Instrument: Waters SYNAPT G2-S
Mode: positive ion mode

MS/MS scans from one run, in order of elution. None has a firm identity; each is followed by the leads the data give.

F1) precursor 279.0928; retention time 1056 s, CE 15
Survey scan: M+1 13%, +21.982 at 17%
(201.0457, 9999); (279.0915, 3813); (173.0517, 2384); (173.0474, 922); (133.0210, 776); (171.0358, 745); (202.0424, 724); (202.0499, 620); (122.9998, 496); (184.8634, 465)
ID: Composition C18H16OP+; not identified further. This scan alone may not settle the call.

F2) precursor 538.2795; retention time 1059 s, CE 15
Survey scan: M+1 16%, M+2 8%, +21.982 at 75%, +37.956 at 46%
(148.0031, 9999); (484.2461, 4135); (215.8999, 3066); (395.2471, 2722) = C19H39O6S+; (502.2513, 2517); (253.2140, 2481) = C14H30NaO2+; (502.2589, 2457); (376.8274, 2240); (483.2433, 1792) = C25H39O7S+ loss of CH6NNa; (412.2453, 1689)
ID: Best ion formula, uncertain: C26H45NNaO7S+. Class: Steroids and steroid derivatives.

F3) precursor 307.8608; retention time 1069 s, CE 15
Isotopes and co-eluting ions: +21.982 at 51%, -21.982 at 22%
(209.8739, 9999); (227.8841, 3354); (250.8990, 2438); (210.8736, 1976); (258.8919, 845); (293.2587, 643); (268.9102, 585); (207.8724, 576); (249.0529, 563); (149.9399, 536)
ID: Reads as inorganic or metal-containing ion.

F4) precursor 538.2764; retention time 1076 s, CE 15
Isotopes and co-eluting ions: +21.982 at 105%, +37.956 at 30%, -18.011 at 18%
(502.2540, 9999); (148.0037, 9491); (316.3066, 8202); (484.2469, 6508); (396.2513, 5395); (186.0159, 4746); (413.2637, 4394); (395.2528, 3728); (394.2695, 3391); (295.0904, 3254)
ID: Composition C26H45NNaO7S+; not identified further. This scan alone may not settle the call.

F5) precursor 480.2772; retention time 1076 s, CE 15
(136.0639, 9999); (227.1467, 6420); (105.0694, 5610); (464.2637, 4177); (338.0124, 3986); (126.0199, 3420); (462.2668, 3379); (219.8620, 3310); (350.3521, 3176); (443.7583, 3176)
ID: Low-mass fragments fit 105.0694 C8H9+. The spectrum may be mixed.

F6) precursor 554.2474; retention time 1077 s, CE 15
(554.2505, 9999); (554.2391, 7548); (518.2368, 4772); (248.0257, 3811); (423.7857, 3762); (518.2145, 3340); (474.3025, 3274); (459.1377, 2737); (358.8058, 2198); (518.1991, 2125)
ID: Unassigned. The spectrum may be mixed.

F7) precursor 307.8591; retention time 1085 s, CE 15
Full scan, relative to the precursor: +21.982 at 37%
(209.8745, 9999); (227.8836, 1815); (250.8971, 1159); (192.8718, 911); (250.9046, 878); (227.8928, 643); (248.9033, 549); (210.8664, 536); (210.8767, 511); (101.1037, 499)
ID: Reads as inorganic or metal-containing ion. This scan alone may not settle the call.

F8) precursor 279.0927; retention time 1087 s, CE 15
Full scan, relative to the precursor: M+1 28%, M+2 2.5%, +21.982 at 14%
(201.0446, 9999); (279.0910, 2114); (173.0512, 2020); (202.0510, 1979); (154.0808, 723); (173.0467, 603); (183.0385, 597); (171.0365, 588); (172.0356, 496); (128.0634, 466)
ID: Best ion formula, uncertain: C18H16OP+. This scan alone may not settle the call.

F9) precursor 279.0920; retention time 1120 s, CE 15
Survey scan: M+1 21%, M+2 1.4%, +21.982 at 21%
(201.0471, 9999) = C12H10OP+ loss of C6H6; (279.0887, 3518); (173.0505, 1526); (171.0384, 716); (152.0659, 690); (116.0103, 623); (192.0917, 584); (115.8679, 570); (202.0437, 570); (183.0324, 507)
ID: Tentatively Triphenylphosphine oxide, O=P(c1ccccc1)(c1ccccc1)c1ccccc1 (C18H15OP, [M+H]+). Class: Benzene and substituted derivatives. This scan alone may not settle the call.
Possible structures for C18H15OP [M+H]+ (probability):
  Triphenylphosphine oxide, O=P(c1ccccc1)(c1ccccc1)c1ccccc1: 67%
  other: 33%

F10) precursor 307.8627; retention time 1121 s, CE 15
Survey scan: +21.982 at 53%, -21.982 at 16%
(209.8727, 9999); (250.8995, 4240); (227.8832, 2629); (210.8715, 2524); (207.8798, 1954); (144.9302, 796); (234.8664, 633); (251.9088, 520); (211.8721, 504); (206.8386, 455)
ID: Reads as inorganic or metal-containing ion. This scan alone may not settle the call.

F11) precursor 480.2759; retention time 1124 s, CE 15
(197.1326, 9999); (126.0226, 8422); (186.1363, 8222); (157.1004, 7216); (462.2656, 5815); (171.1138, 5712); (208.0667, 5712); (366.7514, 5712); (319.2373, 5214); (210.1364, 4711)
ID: Best ion formula, uncertain: C26H42NO5S+. The call may need more than this one scan. Much of the strong signal is not assigned to this ion. The spectrum may be mixed.

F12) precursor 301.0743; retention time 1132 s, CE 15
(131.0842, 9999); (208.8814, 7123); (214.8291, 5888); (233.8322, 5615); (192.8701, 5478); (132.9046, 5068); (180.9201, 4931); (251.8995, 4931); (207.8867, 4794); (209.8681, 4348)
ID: Composition C18H15NaOP+; not identified further. This ion alone may not settle the call. Much of the strong signal is not assigned to this ion. The spectrum may be mixed.

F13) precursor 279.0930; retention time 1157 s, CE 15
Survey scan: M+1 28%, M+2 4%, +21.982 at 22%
(201.0462, 9999) = C12H10OP+ loss of C6H6; (279.0945, 2131) = precursor; (173.0526, 1034); (202.0501, 856); (183.0379, 842); (132.9046, 342); (204.8945, 308); (152.0580, 294); (128.0633, 281); (190.8500, 281)
ID: Tentatively Triphenylphosphine oxide, O=P(c1ccccc1)(c1ccccc1)c1ccccc1 (C18H15OP, [M+H]+). Class: Benzene and substituted derivatives. This scan alone may not settle the call.
Possible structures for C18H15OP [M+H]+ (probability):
  Triphenylphosphine oxide, O=P(c1ccccc1)(c1ccccc1)c1ccccc1: 69%
  other: 31%

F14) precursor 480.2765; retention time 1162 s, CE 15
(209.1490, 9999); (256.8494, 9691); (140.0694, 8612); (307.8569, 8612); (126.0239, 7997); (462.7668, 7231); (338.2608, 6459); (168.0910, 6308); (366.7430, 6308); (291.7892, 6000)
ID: Best ion formula, uncertain: C26H42NO5S+. The call may need more than this one scan. Much of the strong signal is not assigned to this ion. The spectrum may be mixed.

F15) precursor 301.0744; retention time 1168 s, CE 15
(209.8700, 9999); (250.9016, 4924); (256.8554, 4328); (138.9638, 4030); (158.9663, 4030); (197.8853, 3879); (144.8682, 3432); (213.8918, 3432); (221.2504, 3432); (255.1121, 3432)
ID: Best ion formula, uncertain: C14H13N4O2S+. Much of the strong signal is not assigned to this ion. The spectrum may be mixed.

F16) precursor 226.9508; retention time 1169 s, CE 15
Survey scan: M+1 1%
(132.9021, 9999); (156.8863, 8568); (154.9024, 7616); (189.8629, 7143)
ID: Reads as inorganic or metal-containing ion. This scan alone may not settle the call.

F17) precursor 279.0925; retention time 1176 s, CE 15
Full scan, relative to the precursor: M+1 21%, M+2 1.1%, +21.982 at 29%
(201.0461, 9999) = C12H10OP+ loss of C6H6; (279.0888, 3049); (202.0459, 1830); (183.0386, 970); (172.8653, 743); (188.8642, 661); (201.1525, 661); (113.8706, 649); (116.9309, 649); (129.0670, 626)
ID: Tentatively Triphenylphosphine oxide, O=P(c1ccccc1)(c1ccccc1)c1ccccc1 (C18H15OP, [M+H]+). Class: Benzene and substituted derivatives.
Possible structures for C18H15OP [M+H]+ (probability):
  Triphenylphosphine oxide, O=P(c1ccccc1)(c1ccccc1)c1ccccc1: 58%
  other: 42%

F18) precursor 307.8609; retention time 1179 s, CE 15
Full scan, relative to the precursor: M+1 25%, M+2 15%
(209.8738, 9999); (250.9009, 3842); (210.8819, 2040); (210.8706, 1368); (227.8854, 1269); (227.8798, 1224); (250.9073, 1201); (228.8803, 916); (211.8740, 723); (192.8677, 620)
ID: Reads as inorganic or metal-containing ion.

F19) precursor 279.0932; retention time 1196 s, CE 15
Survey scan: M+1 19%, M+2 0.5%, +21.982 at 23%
(201.0462, 9999) = C12H10OP+ loss of C6H6; (279.0939, 3166) = precursor; (173.0500, 1207); (171.0357, 1006); (129.0699, 955); (202.0508, 882); (172.8659, 558); (188.8610, 551); (162.0857, 434); (174.0589, 425)
ID: Tentatively Triphenylphosphine oxide, O=P(c1ccccc1)(c1ccccc1)c1ccccc1 (C18H15OP, [M+H]+). Class: Benzene and substituted derivatives. This scan alone may not settle the call.
Possible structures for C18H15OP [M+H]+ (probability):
  Triphenylphosphine oxide, O=P(c1ccccc1)(c1ccccc1)c1ccccc1: 54%
  other: 46%

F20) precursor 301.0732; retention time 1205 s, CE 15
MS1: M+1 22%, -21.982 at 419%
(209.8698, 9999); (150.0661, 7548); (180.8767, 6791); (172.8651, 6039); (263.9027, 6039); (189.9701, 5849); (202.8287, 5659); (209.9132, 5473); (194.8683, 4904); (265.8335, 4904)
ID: Best ion formula, uncertain: C18H15NaOP+. This ion alone may not settle the call. Much of the strong signal is not assigned to this ion.

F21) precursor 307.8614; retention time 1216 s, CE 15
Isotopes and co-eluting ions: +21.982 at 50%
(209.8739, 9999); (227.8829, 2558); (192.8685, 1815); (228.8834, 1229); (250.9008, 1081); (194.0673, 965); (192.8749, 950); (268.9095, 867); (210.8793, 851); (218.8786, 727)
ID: Reads as inorganic or metal-containing ion. This scan alone may not settle the call.

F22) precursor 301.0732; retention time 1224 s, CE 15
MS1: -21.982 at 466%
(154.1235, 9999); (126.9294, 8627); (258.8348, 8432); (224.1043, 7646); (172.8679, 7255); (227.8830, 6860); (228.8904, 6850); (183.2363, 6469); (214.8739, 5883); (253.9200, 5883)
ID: Best ion formula, uncertain: C18H15NaOP+. This ion alone may not settle the call. Much of the strong signal is not assigned to this ion.

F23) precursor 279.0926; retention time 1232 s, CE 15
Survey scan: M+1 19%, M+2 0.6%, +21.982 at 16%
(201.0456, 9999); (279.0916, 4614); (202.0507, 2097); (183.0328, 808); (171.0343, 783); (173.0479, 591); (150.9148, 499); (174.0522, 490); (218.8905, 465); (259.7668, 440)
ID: Composition C18H16OP+; not identified further. This scan alone may not settle the call.

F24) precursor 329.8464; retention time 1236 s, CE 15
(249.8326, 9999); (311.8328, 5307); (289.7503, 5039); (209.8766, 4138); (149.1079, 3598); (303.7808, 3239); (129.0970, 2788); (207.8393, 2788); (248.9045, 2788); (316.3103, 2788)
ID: No confident match or formula. The spectrum may be mixed.

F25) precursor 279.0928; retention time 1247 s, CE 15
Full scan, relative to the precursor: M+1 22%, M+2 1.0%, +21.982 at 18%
(201.0464, 9999) = C12H10OP+ loss of C6H6; (279.0922, 4394) = precursor; (202.0461, 1126); (116.9335, 580); (202.0543, 518); (173.0569, 502); (173.0517, 475); (171.0318, 397); (129.0685, 369); (122.9986, 342)
ID: Tentatively Triphenylphosphine oxide, O=P(c1ccccc1)(c1ccccc1)c1ccccc1 (C18H15OP, [M+H]+). Class: Benzene and substituted derivatives. This scan alone may not settle the call.
Possible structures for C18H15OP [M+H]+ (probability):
  Triphenylphosphine oxide, O=P(c1ccccc1)(c1ccccc1)c1ccccc1: 58%
  4-diphenylphosphanylphenol, Oc1ccc(P(c2ccccc2)c2ccccc2)cc1: 3%
  other: 39%

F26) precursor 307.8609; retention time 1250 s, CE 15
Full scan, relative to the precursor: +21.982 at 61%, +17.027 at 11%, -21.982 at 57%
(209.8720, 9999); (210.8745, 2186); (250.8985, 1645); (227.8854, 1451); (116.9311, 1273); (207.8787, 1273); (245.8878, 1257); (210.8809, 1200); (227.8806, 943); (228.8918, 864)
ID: Reads as inorganic or metal-containing ion. This scan alone may not settle the call.

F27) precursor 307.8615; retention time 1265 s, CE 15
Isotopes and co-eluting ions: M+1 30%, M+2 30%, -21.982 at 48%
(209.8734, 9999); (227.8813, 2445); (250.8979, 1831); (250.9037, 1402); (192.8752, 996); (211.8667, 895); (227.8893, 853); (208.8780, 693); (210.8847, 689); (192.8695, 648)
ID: Reads as inorganic or metal-containing ion. This scan alone may not settle the call.

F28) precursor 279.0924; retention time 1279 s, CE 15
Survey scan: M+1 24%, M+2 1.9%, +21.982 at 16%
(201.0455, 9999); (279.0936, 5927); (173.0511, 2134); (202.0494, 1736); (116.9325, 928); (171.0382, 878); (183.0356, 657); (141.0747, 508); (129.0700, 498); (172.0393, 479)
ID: Best ion formula, uncertain: C18H16OP+. This scan alone may not settle the call.

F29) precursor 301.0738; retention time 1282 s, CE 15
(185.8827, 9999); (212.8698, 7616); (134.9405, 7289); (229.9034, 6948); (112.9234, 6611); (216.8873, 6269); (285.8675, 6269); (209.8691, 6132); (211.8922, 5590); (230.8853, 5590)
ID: Composition C18H15NaOP+; not identified further. This ion alone may not settle the call. Much of the strong signal is not assigned to this ion. The spectrum may be mixed.

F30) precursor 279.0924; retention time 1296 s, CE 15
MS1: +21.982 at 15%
(201.0468, 9999) = C12H10OP+ loss of C6H6; (279.0956, 2080) = precursor; (173.0519, 1501); (202.0502, 915); (128.0607, 487); (171.0396, 457); (202.0457, 431); (152.0595, 430); (154.0766, 385); (219.0540, 374)
ID: Tentatively Triphenylphosphine oxide, O=P(c1ccccc1)(c1ccccc1)c1ccccc1 (C18H15OP, [M+H]+). Class: Benzene and substituted derivatives. This scan alone may not settle the call.
Possible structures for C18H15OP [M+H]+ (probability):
  Triphenylphosphine oxide, O=P(c1ccccc1)(c1ccccc1)c1ccccc1: 54%
  other: 46%

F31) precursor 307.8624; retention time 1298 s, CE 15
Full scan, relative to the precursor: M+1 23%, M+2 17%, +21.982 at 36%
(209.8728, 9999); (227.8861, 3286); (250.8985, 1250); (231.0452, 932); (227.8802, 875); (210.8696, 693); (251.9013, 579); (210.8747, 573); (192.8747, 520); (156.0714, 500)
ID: Reads as inorganic or metal-containing ion. This scan alone may not settle the call.

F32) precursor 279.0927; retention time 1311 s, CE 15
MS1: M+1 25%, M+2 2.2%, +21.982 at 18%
(201.0468, 9999) = C12H10OP+ loss of C6H6; (279.0935, 4357) = precursor; (173.0531, 1113); (202.0500, 780); (141.0683, 386); (128.0624, 334); (171.0372, 322); (202.0567, 303); (116.9329, 272); (172.8630, 249)
ID: Tentatively Triphenylphosphine oxide, O=P(c1ccccc1)(c1ccccc1)c1ccccc1 (C18H15OP, [M+H]+). Class: Benzene and substituted derivatives. This scan alone may not settle the call.
Possible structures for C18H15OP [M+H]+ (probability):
  Triphenylphosphine oxide, O=P(c1ccccc1)(c1ccccc1)c1ccccc1: 58%
  other: 42%

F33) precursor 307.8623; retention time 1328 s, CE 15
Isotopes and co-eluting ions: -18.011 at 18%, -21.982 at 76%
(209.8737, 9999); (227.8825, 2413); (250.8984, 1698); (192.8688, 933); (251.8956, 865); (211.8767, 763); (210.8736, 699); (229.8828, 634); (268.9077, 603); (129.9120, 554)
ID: Reads as inorganic or metal-containing ion.

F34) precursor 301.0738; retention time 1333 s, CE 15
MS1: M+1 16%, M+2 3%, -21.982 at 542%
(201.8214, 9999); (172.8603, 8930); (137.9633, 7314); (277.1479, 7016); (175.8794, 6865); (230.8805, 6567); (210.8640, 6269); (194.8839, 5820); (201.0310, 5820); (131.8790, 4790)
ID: Composition C18H15NaOP+; not identified further. This ion alone may not settle the call. Much of the strong signal is not assigned to this ion.
